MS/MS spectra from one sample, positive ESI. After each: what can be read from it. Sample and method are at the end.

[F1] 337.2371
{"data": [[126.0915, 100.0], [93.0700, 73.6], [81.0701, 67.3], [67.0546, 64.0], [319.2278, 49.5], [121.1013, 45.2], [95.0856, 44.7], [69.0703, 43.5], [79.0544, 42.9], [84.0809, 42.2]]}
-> Mass differences fit H2O to 319.2278. Fragments with one fitting formula: 126.0915 C7H12NO+, 121.1013 C9H13+, 95.0856 C7H11+, 93.0700 C7H9+, 84.0809 C5H10N+, 81.0701 C6H9+, 79.0544 C6H7+, 69.0703 C5H9+, 67.0546 C5H7+. Commonly read as 84.0809 (lysine or pipecolate immonium), though other structures fit. tR 4.3 min.

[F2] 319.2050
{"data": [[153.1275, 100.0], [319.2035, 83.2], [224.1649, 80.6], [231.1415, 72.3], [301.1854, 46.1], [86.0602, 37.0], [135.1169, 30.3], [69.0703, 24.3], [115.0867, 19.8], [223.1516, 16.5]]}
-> Fragments with one fitting formula: 153.1275 C10H17O+, 135.1169 C10H15+, 115.0867 C5H11N2O+, 86.0602 C4H8NO+, 69.0703 C5H9+. Tentative formulas, best first: C15H31N2O3S+ (score 0.23, explains 90%). tR 4.8 min.

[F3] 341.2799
{"data": [[341.2802, 100.0, "C19H37N2O3+ precursor"], [126.0915, 32.9, "C7H12NO+"], [84.0810, 12.8, "C5H10N+"], [279.2317, 7.9, "C18H31O2+ loss of CH6N2O"], [127.1119, 6.5, "C8H15O+"], [57.0704, 6.4, "C4H9+"], [189.1241, 5.8, "C8H17N2O3+"], [116.0707, 5.5, "C5H10NO2+"], [109.1013, 4.6, "C8H13+"], [81.0701, 4.3, "C6H9+"]]}
-> The ion is C19H37N2O3+. A better scan would help confirm this. tR 4.7 min.

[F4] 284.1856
{"data": [[130.0499, 100.0, "C5H8NO3+"], [84.0445, 40.2, "C4H6NO+"], [102.0550, 20.8, "C4H8NO2+"], [71.0858, 8.2, "C5H11+ (piece *CCCCC)"], [173.1732, 5.9], [57.0704, 5.3, "C4H9+ (piece *CCCC)"], [85.1013, 4.3, "C6H13+ (piece *CCCCCC)"], [95.0856, 4.2, "C7H11+"], [155.1431, 4.2, "C10H19O+ (piece *C(=O)CCCCCCCCC)"], [81.0701, 3.8]]}
-> Likely Glu-C10:0, CCCCCCCCCC(=O)NC(CCC(=O)O)C(=O)O (C15H27NO5, [M+H-H2O]+). Class: Carboxylic acids and derivatives. tR 4.5 min.
Structure candidates for C15H27NO5 [M+H-H2O]+, most likely first: Glu-C10:0, CCCCCCCCCC(=O)NC(CCC(=O)O)C(=O)O (90%); something else (10%)

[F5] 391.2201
{"data": [[391.2204, 100.0, "C19H32N2NaO5+ precursor"], [149.0235, 18.5, "C8H5O3+"], [374.1939, 13.3, "C19H29NNaO5+ loss of NH3"], [123.0529, 11.8, "C4H8N2NaO+"], [169.0586, 9.1, "C5H10N2NaO3+"], [151.0480, 8.3, "C5H8N2NaO2+"], [152.0319, 8.1, "C5H7NNaO3+"], [346.1982, 7.4, "C18H29NNaO4+ loss of CH3NO"], [263.1620, 4.9, "C14H24NaO3+"], [71.0859, 2.9, "C5H11+"]]}
-> C19H32N2NaO5+; most likely C19H32N2O5 as [M+Na]+. No structure assigned. Class: Carboxylic acids and derivatives. tR 4.8 min.

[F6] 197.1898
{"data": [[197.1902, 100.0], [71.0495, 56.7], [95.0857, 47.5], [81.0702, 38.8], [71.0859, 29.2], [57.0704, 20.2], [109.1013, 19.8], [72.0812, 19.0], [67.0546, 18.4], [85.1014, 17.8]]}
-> Fragments with one fitting formula: 109.1013 C8H13+, 95.0857 C7H11+, 85.1014 C6H13+, 81.0702 C6H9+, 71.0859 C5H11+, 71.0495 C4H7O+, 67.0546 C5H7+, 57.0704 C4H9+. tR 4.9 min.

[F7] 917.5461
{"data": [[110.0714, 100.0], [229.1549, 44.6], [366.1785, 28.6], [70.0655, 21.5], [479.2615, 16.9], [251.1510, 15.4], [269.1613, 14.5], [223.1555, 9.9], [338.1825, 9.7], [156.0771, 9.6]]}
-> Fragments with one fitting formula: 156.0771 C6H10N3O2+, 110.0714 C5H8N3+, 70.0655 C4H8N+. Commonly read as 110.0714 (histidine immonium), 70.0655 (proline immonium), though other structures fit. tR 4.1 min.

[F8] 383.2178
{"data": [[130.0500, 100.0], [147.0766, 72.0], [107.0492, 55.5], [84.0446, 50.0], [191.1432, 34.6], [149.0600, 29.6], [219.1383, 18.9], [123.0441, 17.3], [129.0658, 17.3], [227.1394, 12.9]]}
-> Tentative formulas, best first: C19H31N2O6+ (score 0.76, explains 96%). Top candidate: [M+H]+ of C19H30N2O6. If C19H31N2O6+: main product ions: 227.1394 C11H19N2O3+, 219.1383 C14H19O2+, 191.1432 C13H19O+, 149.0600 C9H9O2+, 147.0766 C5H11N2O3+, 130.0500 C5H8NO3+, 129.0658 C5H9N2O2+, 123.0441 C7H7O2+, 107.0492 C7H7O+, 84.0446 C4H6NO+. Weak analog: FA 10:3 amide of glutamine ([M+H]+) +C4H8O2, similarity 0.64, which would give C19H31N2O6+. tR 4.7 min.

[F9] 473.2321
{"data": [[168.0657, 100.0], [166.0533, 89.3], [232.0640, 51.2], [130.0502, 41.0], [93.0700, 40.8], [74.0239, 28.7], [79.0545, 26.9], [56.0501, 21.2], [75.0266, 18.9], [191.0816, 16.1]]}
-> Tentative formulas, best first: C22H37N2O7S+ (score 0.68, explains 100%). If C22H37N2O7S+: fragment formulas: 232.0640 C9H14NO4S+, 191.0816 C10H11N2O2+, 168.0657 C8H10NO3+, 166.0533 C5H12NO3S+, 130.0502 C5H8NO3+, 93.0700 C7H9+, 79.0545 C6H7+, 75.0266 C3H7S+, 74.0239 C2H4NO2+, 56.0501 C3H6N+. tR 4.7 min.

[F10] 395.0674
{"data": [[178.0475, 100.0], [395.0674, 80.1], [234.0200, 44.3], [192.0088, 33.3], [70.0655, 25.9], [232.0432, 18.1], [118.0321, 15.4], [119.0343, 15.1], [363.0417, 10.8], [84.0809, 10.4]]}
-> Mass differences fit CH4O to 363.0417. Fragments with one fitting formula: 119.0343 C4H7O4+, 84.0809 C5H10N+, 70.0655 C4H8N+. Commonly read as 70.0655 (proline immonium), though other structures fit. Tentative formulas, best first: C18H16N2NaO5S+ (score 0.25, explains 94%). tR 4.1 min.

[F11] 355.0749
{"data": [[232.0429, 100.0, "C12H10NO2S+"], [355.0750, 68.2, "C18H15N2O4S+ precursor"], [327.0800, 31.6, "C17H15N2O3S+ loss of CO"], [298.0533, 28.9, "C16H12NO3S+ loss of C2H3NO"], [142.0500, 23.4, "C6H8NO3+"], [326.0483, 19.7, "C17H12NO4S+ loss of CH3N"], [258.0220, 17.8, "C13H8NO3S+ loss of C5H7NO"], [139.1118, 15.0], [270.0587, 12.4, "C15H12NO2S+ loss of C3H3NO2"], [293.2111, 9.8]]}
-> C18H15N2O4S+; most likely C18H14N2O4S as [M+H]+. No structure assigned. tR 4.1 min.

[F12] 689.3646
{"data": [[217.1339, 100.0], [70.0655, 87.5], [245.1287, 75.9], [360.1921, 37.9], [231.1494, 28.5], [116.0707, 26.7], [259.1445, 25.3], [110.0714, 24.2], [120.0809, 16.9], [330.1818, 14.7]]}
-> Fragments with one fitting formula: 120.0809 C8H10N+, 116.0707 C5H10NO2+, 110.0714 C5H8N3+, 70.0655 C4H8N+. Commonly read as 120.0809 (phenylalanine immonium), 110.0714 (histidine immonium), 70.0655 (proline immonium), though other structures fit. tR 4.1 min.

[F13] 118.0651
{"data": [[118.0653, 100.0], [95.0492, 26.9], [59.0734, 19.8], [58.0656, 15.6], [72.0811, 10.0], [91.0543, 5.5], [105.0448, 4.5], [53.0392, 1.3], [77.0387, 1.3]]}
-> The ion is C8H8N+. tR 4.4 min.

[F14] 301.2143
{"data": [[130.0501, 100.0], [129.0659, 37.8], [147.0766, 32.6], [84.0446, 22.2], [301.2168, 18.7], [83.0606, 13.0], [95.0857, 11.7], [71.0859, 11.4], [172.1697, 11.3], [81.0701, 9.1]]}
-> The ion is C18H30NaO2+. Another ion of the same compound would help confirm this. Much of the strong signal is not assigned to this ion. tR 4.9 min.

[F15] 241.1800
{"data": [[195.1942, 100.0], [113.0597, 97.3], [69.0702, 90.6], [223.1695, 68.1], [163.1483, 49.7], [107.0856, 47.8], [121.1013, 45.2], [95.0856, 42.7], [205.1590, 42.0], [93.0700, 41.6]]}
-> Mass differences fit H2O to 223.1695, 2 H2O to 205.1590. Fragments with one fitting formula: 163.1483 C12H19+, 121.1013 C9H13+, 113.0597 C6H9O2+, 107.0856 C8H11+, 95.0856 C7H11+, 93.0700 C7H9+, 69.0702 C5H9+. tR 4.2 min.

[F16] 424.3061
{"data": [[371.2587, 100.0, "C24H35O3+ loss of 2 H2O + NH3"], [353.2481, 34.7, "C24H33O2+ loss of H9NO3"], [335.2374, 12.4, "C24H31O+ loss of H11NO4"], [232.1080, 7.3], [126.0916, 4.3], [166.0534, 4.3], [200.0698, 4.0], [201.0749, 3.9], [72.0812, 3.5], [231.0311, 3.4]]}
-> [M+NH4]+ of C24H38O5; best candidate, uncertain: 3-Dehydrocholic acid, CC(CCC(=O)O)C1CCC2C3C(O)CC4CC(=O)CCC4(C)C3CC(O)C12C. Class: Steroids and steroid derivatives. tR 4.9 min.
Structure candidates for C24H38O5 [M+NH4]+, most likely first: 3-Dehydrocholic acid, CC(CCC(=O)O)C1CCC2C3C(O)CC4CC(=O)CCC4(C)C3CC(O)C12C (68%); CC(CCC(=O)O)C1CCC2C3CCC4CC(O)CC(=O)C4(C)C3CC(O)C12C (5%); something else (27%)

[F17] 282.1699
{"data": [[130.0500, 100.0, "C5H8NO3+"], [84.0446, 38.9, "C4H6NO+"], [102.0550, 19.0, "C4H8NO2+"], [135.1169, 15.1, "C10H15+"], [153.1274, 7.2, "C10H17O+"], [69.0703, 6.6, "C5H9+"], [93.0699, 6.3, "C7H9+"], [282.1724, 4.7, "C15H24NO4+ precursor"], [107.0856, 4.6, "C8H11+"], [67.0547, 4.1, "C5H7+"]]}
-> A weak lead: FA 10:1 amide of glutamic acid, C15H25NO5, [M+H-H2O]+. tR 4.2 min.

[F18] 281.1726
{"data": [[281.1719, 100.0, "C14H26NaO4+ precursor"], [111.0054, 47.6, "C3H4NaO3+"], [263.1621, 21.8, "C14H24NaO3+ loss of H2O"], [81.0702, 4.3, "C6H9+"], [95.0856, 3.4, "C7H11+"], [67.0545, 3.1, "C5H7+"], [69.0702, 2.5, "C5H9+"], [93.0700, 2.4, "C7H9+"], [99.0804, 2.3, "C6H11O+"], [263.2009, 2.2]]}
-> Best ion formula, uncertain: C14H26NaO4+. The call may need more than this one scan. tR 4.7 min.

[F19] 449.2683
{"data": [[319.2056, 100.0, "C15H31N2O3S+"], [153.1276, 49.0, "C10H17O+"], [231.1416, 43.2, "C12H23O2S+"], [431.2574, 41.0, "C21H39N2O5S+ loss of H2O"], [224.1649, 36.9, "C13H22NO2+"], [135.1168, 19.0, "C10H15+"], [86.0603, 11.1, "C4H8NO+"], [70.0656, 10.7, "C4H8N+"], [115.0868, 10.0, "C5H11N2O+"], [69.0704, 9.5, "C5H9+"]]}
-> Best ion formula, uncertain: C21H41N2O6S+. Another ion of the same compound would help confirm this. tR 4.9 min.

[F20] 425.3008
{"data": [[129.0659, 100.0, "C5H9N2O2+"], [130.0501, 94.4, "C5H8NO3+"], [147.0766, 77.6, "C5H11N2O3+"], [84.0446, 54.5, "C4H6NO+"], [279.2322, 52.0, "C18H31O2+"], [102.0551, 36.1, "C4H8NO2+"], [113.0962, 31.1, "C7H13O+"], [83.0606, 25.2, "C4H7N2+"], [101.0710, 23.2, "C4H9N2O+"], [85.1014, 21.5, "C6H13+"]]}
-> C23H41N2O5+; most likely C23H40N2O5 as [M+H]+. No structure assigned. Class: Carboxylic acids and derivatives. tR 4.8 min.

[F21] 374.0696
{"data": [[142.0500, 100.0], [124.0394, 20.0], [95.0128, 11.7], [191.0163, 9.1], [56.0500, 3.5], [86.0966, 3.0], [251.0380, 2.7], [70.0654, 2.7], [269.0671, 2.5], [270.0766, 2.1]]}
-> Tentative formulas, best first: C18H16NO6S+ (score 0.87, explains 91%). Top candidate: [M+H]+ of C18H15NO6S. If C18H16NO6S+: fragment formulas: 191.0163 C10H7O2S+, 142.0500 C6H8NO3+, 124.0394 C6H6NO2+, 95.0128 C5H3O2+. tR 4.2 min.

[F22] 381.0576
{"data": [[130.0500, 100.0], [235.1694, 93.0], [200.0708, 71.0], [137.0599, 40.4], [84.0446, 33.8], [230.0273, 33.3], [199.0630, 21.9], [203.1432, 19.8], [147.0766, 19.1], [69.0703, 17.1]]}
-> Fragments with one fitting formula: 147.0766 C5H11N2O3+, 137.0599 C8H9O2+, 130.0500 C5H8NO3+, 84.0446 C4H6NO+, 69.0703 C5H9+. Commonly read as 84.0446 (glutamate or glutamine fragment), though other structures fit. tR 4.3 min.

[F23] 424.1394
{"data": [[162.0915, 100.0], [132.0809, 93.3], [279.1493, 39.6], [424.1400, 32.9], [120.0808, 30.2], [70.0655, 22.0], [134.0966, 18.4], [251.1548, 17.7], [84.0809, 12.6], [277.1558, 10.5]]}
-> Fragments with one fitting formula: 134.0966 C9H12N+, 132.0809 C9H10N+, 120.0808 C8H10N+, 84.0809 C5H10N+, 70.0655 C4H8N+. Commonly read as 120.0808 (phenylalanine immonium), 70.0655 (proline immonium), though other structures fit. tR 4.0 min.

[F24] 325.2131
{"data": [[130.0500, 100.0, "C5H8NO3+"], [84.0445, 26.9, "C4H6NO+"], [129.0659, 21.9, "C5H9N2O2+"], [147.0765, 19.7, "C5H11N2O3+"], [263.0705, 14.9], [95.0856, 11.2, "C7H11+"], [179.1432, 11.0, "C12H19O+"], [83.0605, 8.4, "C4H7N2+"], [101.0710, 8.4, "C4H9N2O+"], [81.0701, 7.3, "C6H9+"]]}
-> C17H29N2O4+; most likely C17H28N2O4 as [M+H]+. No structure assigned. Class: Carboxylic acids and derivatives. tR 4.8 min.

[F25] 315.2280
{"data": [[130.0501, 100.0, "C5H8NO3+"], [129.0660, 39.2, "C5H9N2O2+"], [147.0766, 32.3, "C5H11N2O3+"], [84.0446, 24.4, "C4H6NO+"], [83.0606, 14.7, "C4H7N2+"], [186.1855, 11.4, "C11H24NO+"], [101.0711, 9.0, "C4H9N2O+"], [95.0857, 7.0, "C7H11+"], [57.0705, 5.7, "C4H9+"], [169.1589, 5.2, "C11H21O+"]]}
-> Likely 5-amino-5-oxo-2-(undecanoylamino)pentanoic acid, CCCCCCCCCCC(=O)NC(CCC(N)=O)C(=O)O or a close isomer (C16H30N2O4, [M+H]+). Class: Carboxylic acids and derivatives. tR 4.9 min.
Structure candidates for C16H30N2O4 [M+H]+, most likely first: 5-amino-5-oxo-2-(undecanoylamino)pentanoic acid, CCCCCCCCCCC(=O)NC(CCC(N)=O)C(=O)O (71%); something else (29%)

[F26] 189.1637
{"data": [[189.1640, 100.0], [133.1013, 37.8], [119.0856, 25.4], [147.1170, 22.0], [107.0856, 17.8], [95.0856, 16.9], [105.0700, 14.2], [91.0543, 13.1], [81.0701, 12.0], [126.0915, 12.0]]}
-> Mass differences fit C3H6 to 147.1170, C4H8 to 133.1013. Fragments with one fitting formula: 147.1170 C11H15+, 133.1013 C10H13+, 119.0856 C9H11+, 107.0856 C8H11+, 105.0700 C8H9+, 95.0856 C7H11+, 91.0543 C7H7+, 81.0701 C6H9+. Commonly read as 91.0543 (benzyl or tropylium), though other structures fit. tR 4.9 min.

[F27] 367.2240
{"data": [[130.0500, 100.0, "C5H8NO3+"], [129.0658, 93.1, "C5H9N2O2+"], [147.0764, 62.5, "C5H11N2O3+"], [221.1541, 58.4, "C14H21O2+"], [113.0962, 58.3, "C7H13O+"], [107.0492, 53.1, "C7H7O+"], [84.0445, 49.5, "C4H6NO+"], [85.1013, 44.4, "C6H13+"], [99.0805, 24.6, "C6H11O+"], [123.0805, 24.3, "C8H11O+"]]}
-> Best ion formula, uncertain: C19H31N2O5+. A better scan would help confirm this. tR 4.4 min.

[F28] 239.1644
{"data": [[81.0701, 100.0, "C6H9+"], [137.1326, 75.5, "C10H17+"], [95.0856, 73.4, "C7H11+"], [239.1631, 59.4, "C14H23O3+ precursor"], [205.0155, 55.4], [221.1540, 54.6, "C14H21O2+ loss of H2O"], [67.0546, 51.5, "C5H7+"], [161.1326, 46.7, "C12H17+ loss of C2H6O3"], [179.1433, 43.8, "C12H19O+ loss of C2H4O2"], [113.0234, 33.4, "C5H5O3+"]]}
-> The ion is C14H23O3+. A better scan would help confirm this. tR 4.3 min.

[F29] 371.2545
{"data": [[130.0500, 100.0, "C5H8NO3+"], [147.0766, 59.8, "C5H11N2O3+"], [129.0659, 49.0, "C5H9N2O2+"], [189.1639, 32.3, "C14H21+"], [84.0446, 31.0, "C4H6NO+"], [207.1746, 30.0, "C14H23O+"], [353.2446, 23.6, "C19H33N2O4+ loss of H2O"], [81.0701, 19.1, "C6H9+"], [83.0606, 15.5, "C4H7N2+"], [101.0710, 15.2, "C4H9N2O+"]]}
-> C19H35N2O5+; most likely C19H34N2O5 as [M+H]+. No structure assigned. Class: Carboxylic acids and derivatives. tR 4.4 min.
Structure candidates for C19H34N2O5 [M+H]+, most likely first: CCCCCC(=O)CCCCCCCC(=O)NC(CCC(N)=O)C(=O)O (in silico) (11%); CCCCC(=O)CCCCCCCCC(=O)NC(CCC(N)=O)C(=O)O (in silico) (3%); something else (86%)

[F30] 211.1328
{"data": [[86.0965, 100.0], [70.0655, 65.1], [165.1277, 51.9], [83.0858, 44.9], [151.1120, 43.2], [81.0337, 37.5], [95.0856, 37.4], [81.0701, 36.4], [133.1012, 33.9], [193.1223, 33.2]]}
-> Mass differences fit H2O to 193.1223, CH2O2 to 165.1277, C2H4O2 to 151.1120. Fragments with one fitting formula: 165.1277 C11H17O+, 151.1120 C10H15O+, 133.1012 C10H13+, 95.0856 C7H11+, 86.0965 C5H12N+, 83.0858 C6H11+, 81.0701 C6H9+, 81.0337 C5H5O+. Commonly read as 86.0965 (leucine or isoleucine immonium), though other structures fit. tR 4.7 min.

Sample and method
Species named by the depositors: Bacteria
Acquired on: Q Exactive
Sample metadata: strain: JB182; treatment: iron added
Study: Cheese culture extracts 20190516
MassIVE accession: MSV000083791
